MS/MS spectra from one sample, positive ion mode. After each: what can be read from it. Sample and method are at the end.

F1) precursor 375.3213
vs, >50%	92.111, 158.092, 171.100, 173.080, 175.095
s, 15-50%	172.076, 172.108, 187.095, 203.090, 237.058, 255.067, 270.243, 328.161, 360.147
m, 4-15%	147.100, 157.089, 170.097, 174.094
No formula scored well. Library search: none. Observed at 1255 s.

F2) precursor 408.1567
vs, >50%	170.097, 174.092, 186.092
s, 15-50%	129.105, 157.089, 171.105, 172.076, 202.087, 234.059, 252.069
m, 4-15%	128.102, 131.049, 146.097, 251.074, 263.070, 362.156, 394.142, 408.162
By mass alone: 146.097 C10H12N+. No formula scored well. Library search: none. Observed at 1263 s.

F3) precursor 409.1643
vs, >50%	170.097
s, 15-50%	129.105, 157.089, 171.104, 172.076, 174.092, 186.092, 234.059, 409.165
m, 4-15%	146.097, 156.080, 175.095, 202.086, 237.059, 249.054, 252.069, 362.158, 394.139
By mass alone: 146.097 C10H12N+. No formula scored well. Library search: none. Observed at 1262 s.

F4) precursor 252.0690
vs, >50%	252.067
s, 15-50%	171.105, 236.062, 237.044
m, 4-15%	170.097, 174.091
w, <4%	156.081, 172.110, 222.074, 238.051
By mass alone: 156.081 C11H10N+. No formula scored well. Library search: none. Observed at 1256 s.

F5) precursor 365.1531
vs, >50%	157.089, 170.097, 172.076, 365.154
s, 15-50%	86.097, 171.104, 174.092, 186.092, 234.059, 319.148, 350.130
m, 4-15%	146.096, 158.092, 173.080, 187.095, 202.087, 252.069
[M+H]+ of C18H24N2O4S; a weak lead is CC(C)CC(NS(=O)(=O)c1cccc2c(N(C)C)cccc12)C(=O)O or something close to it. Estimated probability 0.52. Observed at 1261 s.
Annotated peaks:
  86.097 = C5H12N+
  146.096 = C10H12N+
  157.089 = C11H11N+•
  172.076 = C11H10NO+
  186.092 = C12H12NO+
  202.087 = C12H12NO2+
  234.059 = C12H12NO2S+
  319.148 = C17H23N2O2S+ (loss of CH2O2)
  350.130 = C17H22N2O4S+•
  365.154 = precursor
Candidates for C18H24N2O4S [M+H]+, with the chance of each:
  0.34 CC(C)CC(NS(=O)(=O)c1cccc2c(N(C)C)cccc12)C(=O)O
  0.14 CCC(C)C(NS(=O)(=O)c1cccc2c(N(C)C)cccc12)C(=O)O
  0.52 not listed

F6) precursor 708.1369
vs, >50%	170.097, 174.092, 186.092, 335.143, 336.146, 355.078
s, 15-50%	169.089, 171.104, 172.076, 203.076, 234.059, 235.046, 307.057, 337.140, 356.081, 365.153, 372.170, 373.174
No formula scored well. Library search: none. Observed at 1264 s.

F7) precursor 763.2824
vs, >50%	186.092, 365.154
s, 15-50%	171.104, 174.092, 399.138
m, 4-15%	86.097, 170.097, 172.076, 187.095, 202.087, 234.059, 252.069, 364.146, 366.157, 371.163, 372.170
By mass alone: 86.097 C5H12N+. No formula scored well. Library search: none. Observed at 1261 s.

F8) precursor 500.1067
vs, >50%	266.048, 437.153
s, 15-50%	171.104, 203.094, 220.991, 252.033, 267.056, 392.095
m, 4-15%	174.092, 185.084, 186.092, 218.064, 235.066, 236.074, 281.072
Likely formula C22H21N5O5S2 ([M+H]+, ion C22H22N5O5S2+). Estimated probability 0.74. Observed at 1262 s.
Annotated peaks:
  185.084 = C10H9N4+
  186.092 = C12H12NO+
  218.064 = C12H12NOS+
  235.066 = C10H11N4OS+
  392.095 = C20H16N4O3S+•
Candidates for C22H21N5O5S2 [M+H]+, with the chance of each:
  0.45 COc1ccc(-c2csc(Nc3ccc(S(=O)(=O)Nc4cc(OC)nc(OC)n4)cc3)n2)cc1
  0.55 not listed

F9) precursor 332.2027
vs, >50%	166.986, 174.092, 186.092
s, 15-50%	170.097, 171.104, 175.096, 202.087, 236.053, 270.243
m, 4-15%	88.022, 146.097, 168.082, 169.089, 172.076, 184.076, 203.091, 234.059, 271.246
By mass alone: 146.097 C10H12N+. No formula scored well. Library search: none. Observed at 1259 s.

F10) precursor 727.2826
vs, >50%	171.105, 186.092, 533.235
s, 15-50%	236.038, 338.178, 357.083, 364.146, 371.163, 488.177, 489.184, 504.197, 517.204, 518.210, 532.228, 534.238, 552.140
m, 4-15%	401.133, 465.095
No formula scored well. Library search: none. Observed at 1263 s.

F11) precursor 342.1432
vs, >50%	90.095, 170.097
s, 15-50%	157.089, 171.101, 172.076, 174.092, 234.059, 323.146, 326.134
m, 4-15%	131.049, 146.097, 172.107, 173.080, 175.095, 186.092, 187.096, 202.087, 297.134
By mass alone: 146.097 C10H12N+. No formula scored well. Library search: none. Observed at 1257 s.

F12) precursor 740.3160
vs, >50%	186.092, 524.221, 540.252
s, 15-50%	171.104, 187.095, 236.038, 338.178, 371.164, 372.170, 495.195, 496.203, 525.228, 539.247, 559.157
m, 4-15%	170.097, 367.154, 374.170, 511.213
Formula candidates: C39H47N3NaO10+ (97% of fragment height). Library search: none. Observed at 1260 s.

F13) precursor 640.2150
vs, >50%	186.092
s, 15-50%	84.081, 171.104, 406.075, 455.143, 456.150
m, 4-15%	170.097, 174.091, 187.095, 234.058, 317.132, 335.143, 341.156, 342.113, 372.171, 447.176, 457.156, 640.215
By mass alone: 84.081 C5H10N+. Often a marker: 84.081 (lysine or pipecolate immonium); isomers are possible. No formula scored well. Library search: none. Observed at 1254 s.

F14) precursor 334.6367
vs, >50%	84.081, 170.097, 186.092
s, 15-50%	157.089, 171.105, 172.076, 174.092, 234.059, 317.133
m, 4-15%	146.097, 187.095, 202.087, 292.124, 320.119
By mass alone: 84.081 C5H10N+. Often a marker: 84.081 (lysine or pipecolate immonium); isomers are possible. No formula scored well. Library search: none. Observed at 1255 s.

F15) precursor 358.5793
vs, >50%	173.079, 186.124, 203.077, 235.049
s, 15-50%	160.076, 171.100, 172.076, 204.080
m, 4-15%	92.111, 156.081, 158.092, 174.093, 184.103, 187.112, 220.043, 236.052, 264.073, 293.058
By mass alone: 156.081 C11H10N+. No formula scored well. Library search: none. Observed at 1263 s.

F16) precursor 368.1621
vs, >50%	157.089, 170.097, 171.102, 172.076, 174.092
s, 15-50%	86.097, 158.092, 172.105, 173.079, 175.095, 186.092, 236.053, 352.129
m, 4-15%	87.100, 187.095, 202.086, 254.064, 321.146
By mass alone: 86.097 C5H12N+. No formula scored well. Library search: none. Observed at 1263 s.

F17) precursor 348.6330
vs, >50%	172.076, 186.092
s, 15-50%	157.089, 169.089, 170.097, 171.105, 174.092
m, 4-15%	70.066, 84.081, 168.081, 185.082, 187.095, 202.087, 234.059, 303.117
By mass alone: 70.066 C4H8N+. No formula scored well. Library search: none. Observed at 1257 s.

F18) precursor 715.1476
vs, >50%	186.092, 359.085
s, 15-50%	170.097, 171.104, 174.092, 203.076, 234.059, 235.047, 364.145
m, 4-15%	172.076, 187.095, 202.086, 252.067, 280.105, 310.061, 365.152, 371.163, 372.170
No formula scored well. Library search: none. Observed at 1264 s.

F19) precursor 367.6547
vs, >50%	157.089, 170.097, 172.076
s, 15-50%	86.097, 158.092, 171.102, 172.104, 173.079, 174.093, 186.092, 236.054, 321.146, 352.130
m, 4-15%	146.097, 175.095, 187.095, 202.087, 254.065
By mass alone: 146.097 C10H12N+, 86.097 C5H12N+. No formula scored well. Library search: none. Observed at 1264 s.

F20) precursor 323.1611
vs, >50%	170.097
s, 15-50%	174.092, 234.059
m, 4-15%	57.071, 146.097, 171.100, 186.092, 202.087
By mass alone: 146.097 C10H12N+. No formula scored well. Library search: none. Observed at 1258 s.

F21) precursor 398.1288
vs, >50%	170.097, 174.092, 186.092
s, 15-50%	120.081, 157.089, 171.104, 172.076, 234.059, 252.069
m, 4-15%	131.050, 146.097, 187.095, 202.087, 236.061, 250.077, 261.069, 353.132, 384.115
By mass alone: 146.097 C10H12N+, 120.081 C8H10N+. Often a marker: 120.081 (phenylalanine immonium); isomers are possible. No formula scored well. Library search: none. Observed at 1263 s.

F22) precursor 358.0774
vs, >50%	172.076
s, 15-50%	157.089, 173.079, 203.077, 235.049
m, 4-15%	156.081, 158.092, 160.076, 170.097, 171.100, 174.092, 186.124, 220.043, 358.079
By mass alone: 156.081 C11H10N+. No formula scored well. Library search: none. Observed at 1262 s.

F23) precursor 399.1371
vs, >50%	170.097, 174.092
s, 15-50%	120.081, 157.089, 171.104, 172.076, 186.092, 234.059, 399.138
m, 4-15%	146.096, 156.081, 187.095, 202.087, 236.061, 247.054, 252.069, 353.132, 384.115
Tentatively CN(C)c1cccc2c(S(=O)(=O)NC(Cc3ccccc3)C(=O)O)cccc12 (C21H22N2O4S, [M+H]+). Estimated probability 0.56. Observed at 1262 s.
Annotated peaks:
  120.081 = C8H10N+
  146.096 = C10H12N+
  156.081 = C11H10N+
  157.089 = C11H11N+•
  172.076 = C11H10NO+
  186.092 = C12H12NO+
  202.087 = C12H12NO2+
  234.059 = C12H12NO2S+
  247.054 = C12H11N2O2S+
  399.138 = precursor
Candidates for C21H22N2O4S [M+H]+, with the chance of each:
  0.56 CN(C)c1cccc2c(S(=O)(=O)NC(Cc3ccccc3)C(=O)O)cccc12
  0.44 not listed

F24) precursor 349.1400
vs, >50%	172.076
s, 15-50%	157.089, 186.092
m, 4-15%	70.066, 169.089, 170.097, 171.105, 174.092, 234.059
Formula candidates: C17H21N2O6+ (80% of fragment height). If right, neutral C17H20N2O6, [M+H]+. Assuming C17H21N2O6+: fragment formulas: 186.092 C12H12NO+, 172.076 C11H10NO+, 70.066 C4H8N+. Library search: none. Observed at 1262 s.

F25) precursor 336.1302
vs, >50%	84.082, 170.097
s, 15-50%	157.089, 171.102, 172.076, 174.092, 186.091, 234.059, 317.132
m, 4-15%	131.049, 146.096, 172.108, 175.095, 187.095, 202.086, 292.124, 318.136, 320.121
By mass alone: 146.096 C10H12N+, 84.082 C5H10N+. Often a marker: 84.082 (lysine or pipecolate immonium); isomers are possible. No formula scored well. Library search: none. Observed at 1263 s.

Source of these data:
Source given for the study: environmental samples
Study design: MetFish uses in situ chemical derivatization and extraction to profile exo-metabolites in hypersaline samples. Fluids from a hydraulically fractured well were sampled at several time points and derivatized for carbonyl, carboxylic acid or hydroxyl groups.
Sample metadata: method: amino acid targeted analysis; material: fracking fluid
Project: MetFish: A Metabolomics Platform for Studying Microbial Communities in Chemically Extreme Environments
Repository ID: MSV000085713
